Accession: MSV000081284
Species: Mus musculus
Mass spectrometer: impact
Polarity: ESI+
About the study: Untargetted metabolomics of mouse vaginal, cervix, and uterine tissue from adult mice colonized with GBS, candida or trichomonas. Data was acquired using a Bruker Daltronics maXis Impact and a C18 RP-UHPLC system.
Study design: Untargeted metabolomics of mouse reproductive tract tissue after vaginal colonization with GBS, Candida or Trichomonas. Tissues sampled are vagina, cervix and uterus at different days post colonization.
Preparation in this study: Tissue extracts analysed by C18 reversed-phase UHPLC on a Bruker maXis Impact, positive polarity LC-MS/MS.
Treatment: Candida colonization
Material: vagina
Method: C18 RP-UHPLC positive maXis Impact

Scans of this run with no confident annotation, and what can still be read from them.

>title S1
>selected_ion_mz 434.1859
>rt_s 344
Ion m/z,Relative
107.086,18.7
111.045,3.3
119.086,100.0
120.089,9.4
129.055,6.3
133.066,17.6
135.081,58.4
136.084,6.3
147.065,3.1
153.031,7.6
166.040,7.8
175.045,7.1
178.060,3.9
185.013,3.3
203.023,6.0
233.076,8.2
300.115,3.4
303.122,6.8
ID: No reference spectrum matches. Formula: undetermined. Small ions: 119.086 C9H11+, 107.086 C8H11+.

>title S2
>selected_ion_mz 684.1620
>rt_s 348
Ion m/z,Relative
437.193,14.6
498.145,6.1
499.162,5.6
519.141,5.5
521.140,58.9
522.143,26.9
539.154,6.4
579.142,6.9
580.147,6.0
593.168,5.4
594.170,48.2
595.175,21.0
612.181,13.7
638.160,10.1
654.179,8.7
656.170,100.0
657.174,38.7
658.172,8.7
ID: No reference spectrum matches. Formula: undetermined. Losses from the precursor: CO to 656.170, CH2O2 to 638.160.

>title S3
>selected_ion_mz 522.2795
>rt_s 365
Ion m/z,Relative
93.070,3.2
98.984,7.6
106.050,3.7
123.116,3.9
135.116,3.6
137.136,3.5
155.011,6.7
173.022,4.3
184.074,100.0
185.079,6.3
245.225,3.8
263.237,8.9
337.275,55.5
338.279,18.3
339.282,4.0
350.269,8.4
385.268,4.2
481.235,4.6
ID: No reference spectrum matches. Ranked ion formulas (unconfirmed): C24H41N3NaO8+, score 0.12.

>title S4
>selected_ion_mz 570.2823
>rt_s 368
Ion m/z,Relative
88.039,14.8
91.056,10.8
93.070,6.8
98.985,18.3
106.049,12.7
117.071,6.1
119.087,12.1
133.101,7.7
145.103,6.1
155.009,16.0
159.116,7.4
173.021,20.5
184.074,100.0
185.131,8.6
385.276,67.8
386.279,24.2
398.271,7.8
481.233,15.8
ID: Probably LPS 22:6, C28H44NO9P, as [M+H]+. (p = 0.82).
Peak assignments: 88.039 = C3H6NO2+ | 93.070 = C7H9+ | 98.985 = H4O4P+ | 117.071 = C9H9+ | 119.087 = C9H11+ | 133.101 = C10H13+ | 145.103 = C11H13+ | 184.074 = C5H15NO4P+ | 385.276 = C25H37O3+ | 398.271 = C25H36NO3+

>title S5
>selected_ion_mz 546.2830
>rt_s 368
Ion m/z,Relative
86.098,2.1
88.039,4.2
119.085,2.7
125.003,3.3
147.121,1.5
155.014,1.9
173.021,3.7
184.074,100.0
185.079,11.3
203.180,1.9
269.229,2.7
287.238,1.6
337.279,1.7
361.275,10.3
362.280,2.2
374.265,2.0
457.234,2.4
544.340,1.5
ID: Probably LPS 20:4, C26H44NO9P, as [M+H]+. (p = 0.88).
Peak assignments: 88.039 = C3H6NO2+ | 184.074 = C5H15NO4P+ | 361.275 = C23H37O3+

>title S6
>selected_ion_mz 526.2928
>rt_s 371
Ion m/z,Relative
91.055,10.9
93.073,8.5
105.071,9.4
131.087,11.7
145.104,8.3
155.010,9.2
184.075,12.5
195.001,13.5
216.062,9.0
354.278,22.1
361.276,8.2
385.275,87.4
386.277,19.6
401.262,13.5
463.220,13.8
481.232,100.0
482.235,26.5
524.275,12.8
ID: Tentative composition C27H45NO7P+.

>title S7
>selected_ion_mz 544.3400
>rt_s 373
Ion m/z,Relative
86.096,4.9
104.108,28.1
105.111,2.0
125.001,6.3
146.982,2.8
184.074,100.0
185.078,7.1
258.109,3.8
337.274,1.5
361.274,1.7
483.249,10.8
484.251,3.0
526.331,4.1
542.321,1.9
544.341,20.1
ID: Probably LPC 20:4, C28H50NO7P, as [M+H]+. (p = 0.73).
Peak assignments: 86.096 = C5H12N+ | 104.108 = C5H14NO+ | 125.001 = C2H6O4P+ | 184.074 = C5H15NO4P+ | 526.331 = C28H49NO6P+ loss of H2O | 544.341 = C28H51NO7P+ (precursor)

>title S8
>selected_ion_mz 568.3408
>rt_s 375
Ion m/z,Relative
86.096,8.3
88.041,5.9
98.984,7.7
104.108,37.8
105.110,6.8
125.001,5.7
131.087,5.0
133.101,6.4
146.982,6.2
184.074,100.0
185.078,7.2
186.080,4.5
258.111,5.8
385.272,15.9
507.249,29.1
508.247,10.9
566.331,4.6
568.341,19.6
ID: Probably LPC 22:6, C30H50NO7P, as [M+H]+. (p = 0.84).
Peak assignments: 86.096 = C5H12N+ | 98.984 = H4O4P+ | 104.108 = C5H14NO+ | 125.001 = C2H6O4P+ | 131.087 = C10H11+ | 133.101 = C10H13+ | 184.074 = C5H15NO4P+ | 258.111 = C8H21NO6P+ | 385.272 = C18H42O6P+ | 568.341 = C30H51NO7P+ (precursor)

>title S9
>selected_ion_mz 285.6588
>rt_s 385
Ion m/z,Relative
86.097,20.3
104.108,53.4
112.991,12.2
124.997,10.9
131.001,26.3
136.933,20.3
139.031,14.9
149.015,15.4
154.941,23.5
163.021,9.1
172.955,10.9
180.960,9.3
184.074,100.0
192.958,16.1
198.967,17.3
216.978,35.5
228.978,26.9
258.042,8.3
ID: Reads as inorganic or metal-containing ion. A better scan would help confirm this. (p = 0.78)

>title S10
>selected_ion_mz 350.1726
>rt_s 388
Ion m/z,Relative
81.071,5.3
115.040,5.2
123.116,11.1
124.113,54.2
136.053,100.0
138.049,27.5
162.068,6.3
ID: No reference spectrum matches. Formula: undetermined. Small ions: 124.113 C8H14N+, 115.040 C5H7O3+, 81.071 C6H9+.

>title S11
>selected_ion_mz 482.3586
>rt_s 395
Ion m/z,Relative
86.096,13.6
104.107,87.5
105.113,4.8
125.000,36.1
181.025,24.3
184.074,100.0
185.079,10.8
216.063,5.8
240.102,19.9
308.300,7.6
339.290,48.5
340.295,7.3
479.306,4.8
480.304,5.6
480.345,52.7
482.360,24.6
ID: Probably LPC O-16:0, C24H52NO6P, as [M+H]+. (p = 0.75).
Peak assignments: 104.107 = C5H14NO+ | 125.000 = C2H6O4P+ | 184.074 = C5H15NO4P+ | 339.290 = C21H39O3+ | 482.360 = C24H53NO6P+ (precursor)

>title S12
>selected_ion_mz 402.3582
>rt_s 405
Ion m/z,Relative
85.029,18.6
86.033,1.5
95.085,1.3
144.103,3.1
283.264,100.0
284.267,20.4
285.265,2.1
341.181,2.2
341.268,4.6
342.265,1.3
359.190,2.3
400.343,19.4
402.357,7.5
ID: [M]+ of C23H48NO4; a weak lead is 2-hexadecanoyloxyethyl-bis(2-hydroxyethyl)-methylazanium, CCCCCCCCCCCCCCCC(=O)OCC[N+](C)(CCO)CCO or something close to it. A better scan would help confirm this. (p = 0.64).
Structure candidates, most likely first: 2-hexadecanoyloxyethyl-bis(2-hydroxyethyl)-methylazanium, CCCCCCCCCCCCCCCC(=O)OCC[N+](C)(CCO)CCO as [M]+: 64% | 2-[2-[2-(methylamino)ethoxy]ethoxy]ethyl hexadecanoate, CCCCCCCCCCCCCCCC(=O)OCCOCCOCCNC as [M+H]+: 3% | something else: 33%
Peak assignments: 85.029 = C4H5O2+ | 283.264 = C18H35O2+ | 402.357 = C23H48NO4+ (precursor)

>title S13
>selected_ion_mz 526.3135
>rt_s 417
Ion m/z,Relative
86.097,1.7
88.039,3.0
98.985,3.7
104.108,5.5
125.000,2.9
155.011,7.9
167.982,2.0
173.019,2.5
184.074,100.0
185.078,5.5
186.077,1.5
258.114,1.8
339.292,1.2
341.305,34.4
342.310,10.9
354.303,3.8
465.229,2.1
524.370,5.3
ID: A weak lead: LPS 18:0, C24H48NO9P, [M+H]+. (p = 0.57).
Peak assignments: 104.108 = C5H14NO+ | 155.011 = C3H8O5P+ | 184.074 = C5H15NO4P+

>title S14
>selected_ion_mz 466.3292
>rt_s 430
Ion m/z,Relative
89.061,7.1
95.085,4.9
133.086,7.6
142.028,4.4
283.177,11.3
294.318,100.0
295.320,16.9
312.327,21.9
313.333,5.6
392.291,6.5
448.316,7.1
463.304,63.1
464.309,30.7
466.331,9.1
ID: Composition C23H49NO6P+; not identified further. A better scan would help confirm this.

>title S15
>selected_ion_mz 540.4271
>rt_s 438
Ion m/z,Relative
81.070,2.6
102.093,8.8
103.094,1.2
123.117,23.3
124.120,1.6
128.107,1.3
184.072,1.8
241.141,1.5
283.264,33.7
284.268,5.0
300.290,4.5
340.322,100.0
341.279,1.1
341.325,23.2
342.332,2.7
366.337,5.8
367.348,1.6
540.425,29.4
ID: C31H58NO6+; most likely C31H57NO6 as [M+H]+. No structure assigned. (p = 0.81).
Structure candidates for C31H57NO6 [M+H]+, most likely first: CCCCCCCCCCCCCCCC(=O)OCCN1C(C)(C)CC(OC(=O)CCC(=O)O)CC1(C)C (in silico): 23% | something else: 77%
Peak assignments: 102.093 = C5H12NO+ | 123.117 = C9H15+ | 283.264 = C18H35O2+ | 300.290 = C18H38NO2+ | 340.322 = C21H42NO2+ | 366.337 = C23H44NO2+ | 540.425 = C31H58NO6+ (precursor)

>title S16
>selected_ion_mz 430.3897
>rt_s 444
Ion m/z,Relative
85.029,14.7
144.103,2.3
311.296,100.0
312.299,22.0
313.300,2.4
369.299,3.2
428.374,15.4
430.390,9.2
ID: Tentative composition C25H52NO4+. (p = 0.69).
Structure candidates for C25H52NO4 [M]+, most likely first: bis(2-hydroxyethyl)-methyl-(2-octadecanoyloxyethyl)azanium, CCCCCCCCCCCCCCCCCC(=O)OCC[N+](C)(CCO)CCO: 21% | something else: 79%
Peak assignments: 85.029 = C4H5O2+ | 311.296 = C20H39O2+ | 430.390 = C25H52NO4+ (precursor)

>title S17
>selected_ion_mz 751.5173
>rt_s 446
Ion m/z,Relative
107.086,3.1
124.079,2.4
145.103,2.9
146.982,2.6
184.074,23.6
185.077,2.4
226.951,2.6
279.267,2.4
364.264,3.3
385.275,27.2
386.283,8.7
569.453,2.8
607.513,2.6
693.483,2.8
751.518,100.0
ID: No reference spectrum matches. Formula: undetermined. Small ions: 145.103 C11H13+, 107.086 C8H11+.

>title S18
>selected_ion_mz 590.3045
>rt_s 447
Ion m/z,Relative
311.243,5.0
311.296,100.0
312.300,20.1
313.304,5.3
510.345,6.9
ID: Tentative composition C25H52NO10S2+. (p = 0.67).
Structure candidates for C25H52NO10S2 [M]+, most likely first: CCCCCCCCCCCCCCCCCC(=O)OCC[N+](C)(CCOS(=O)(=O)O)CCOS(=O)(=O)O (in silico): 16% | something else: 84%
Peak assignments: 311.243 = C19H35OS+ | 311.296 = C20H39O2+

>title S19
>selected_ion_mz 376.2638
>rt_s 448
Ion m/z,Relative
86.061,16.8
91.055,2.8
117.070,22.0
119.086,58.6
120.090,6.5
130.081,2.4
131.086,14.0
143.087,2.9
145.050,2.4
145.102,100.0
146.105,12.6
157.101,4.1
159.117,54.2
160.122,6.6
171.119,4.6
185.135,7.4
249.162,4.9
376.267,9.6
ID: C26H34NO+; most likely C26H33NO as [M+H]+. No structure assigned. (p = 0.88).
Peak assignments: 86.061 = C4H8NO+ | 117.070 = C9H9+ | 119.086 = C9H11+ | 131.086 = C10H11+ | 145.102 = C11H13+ | 157.101 = C12H13+ | 159.117 = C12H15+ | 376.267 = C26H34NO+ (precursor)

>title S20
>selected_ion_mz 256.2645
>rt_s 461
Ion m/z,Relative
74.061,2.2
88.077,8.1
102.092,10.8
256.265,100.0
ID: C16H34NO+; most likely C16H33NO as [M+H]+. No structure assigned. (p = 0.77).
Structure candidates for C16H33NO [M+H]+, most likely first: Palmitamide, CCCCCCCCCCCCCCCC(N)=O: 32% | N-tetradecylacetamide, CCCCCCCCCCCCCCNC(C)=O: 11% | N-methylpentadecanamide, CCCCCCCCCCCCCCC(=O)NC: 4% | something else: 53%
Peak assignments: 74.061 = C3H8NO+ | 88.077 = C4H10NO+ | 102.092 = C5H12NO+ | 256.265 = C16H34NO+ (precursor)

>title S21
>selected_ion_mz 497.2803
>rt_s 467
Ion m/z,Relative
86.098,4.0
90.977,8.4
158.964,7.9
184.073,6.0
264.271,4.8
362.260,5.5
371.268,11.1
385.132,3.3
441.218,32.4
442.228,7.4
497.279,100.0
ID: [M+H]+ of C24H40N4O5S; best candidate, uncertain: Cc1c(C)c(S(=O)(=O)NC(N)=NCCCC(N)C(=O)OC(C)(C)C)c(C)c2c1OC(C)(C)CC2. A better scan would help confirm this. (p = 0.53).
Structure candidates for C24H40N4O5S [M+H]+, most likely first: Cc1c(C)c(S(=O)(=O)NC(N)=NCCCC(N)C(=O)OC(C)(C)C)c(C)c2c1OC(C)(C)CC2: 53% | something else: 47%
Peak assignments: 158.964 = C4HNO4S+• | 184.073 = C7H10N3O3+ | 264.271 = C18H34N+ | 371.268 = C18H35N4O4+ | 441.218 = C20H33N4O5S+ loss of C4H8 | 442.228 = C20H34N4O5S+• | 497.279 = C24H41N4O5S+ (precursor)

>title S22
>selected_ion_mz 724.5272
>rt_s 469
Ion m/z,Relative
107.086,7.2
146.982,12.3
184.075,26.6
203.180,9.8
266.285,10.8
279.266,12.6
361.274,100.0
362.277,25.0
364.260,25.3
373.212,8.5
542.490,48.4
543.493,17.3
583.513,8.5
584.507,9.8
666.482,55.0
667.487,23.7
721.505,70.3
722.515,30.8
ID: Composition C41H75NO7P+; not identified further.

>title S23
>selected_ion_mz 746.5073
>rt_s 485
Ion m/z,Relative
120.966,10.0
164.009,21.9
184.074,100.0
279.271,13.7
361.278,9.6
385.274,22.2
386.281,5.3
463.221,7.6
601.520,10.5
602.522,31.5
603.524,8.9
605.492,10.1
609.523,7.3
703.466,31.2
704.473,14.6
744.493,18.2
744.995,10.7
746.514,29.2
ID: Tentative composition C41H74NNaO7P+. (p = 0.59).
Peak assignments: 164.009 = C2H8NNaO4P+ | 605.492 = C39H66NaO3+ | 609.523 = C39H70NaO3+ | 746.514 = C41H74NNaO7P+ (precursor)

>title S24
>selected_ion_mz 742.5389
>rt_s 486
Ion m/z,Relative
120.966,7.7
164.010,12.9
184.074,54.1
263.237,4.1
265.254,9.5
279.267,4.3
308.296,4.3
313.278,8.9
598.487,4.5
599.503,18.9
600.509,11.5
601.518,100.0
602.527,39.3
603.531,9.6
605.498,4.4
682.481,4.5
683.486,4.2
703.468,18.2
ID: Composition C41H77NO8P+; not identified further.

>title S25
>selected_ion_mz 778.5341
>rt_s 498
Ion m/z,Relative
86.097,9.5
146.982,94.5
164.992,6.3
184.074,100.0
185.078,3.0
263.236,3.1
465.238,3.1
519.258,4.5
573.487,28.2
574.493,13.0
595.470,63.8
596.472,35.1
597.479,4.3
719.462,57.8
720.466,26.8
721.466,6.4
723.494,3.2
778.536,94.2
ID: Tentative composition C42H78NNaO8P+. Class: Glycerophospholipids. (p = 0.87).
Peak assignments: 86.097 = C5H12N+ | 146.982 = C2H5NaO4P+ | 164.992 = C2H7NaO5P+ | 573.487 = C35H66NaO4+ | 778.536 = C42H78NNaO8P+ (precursor)
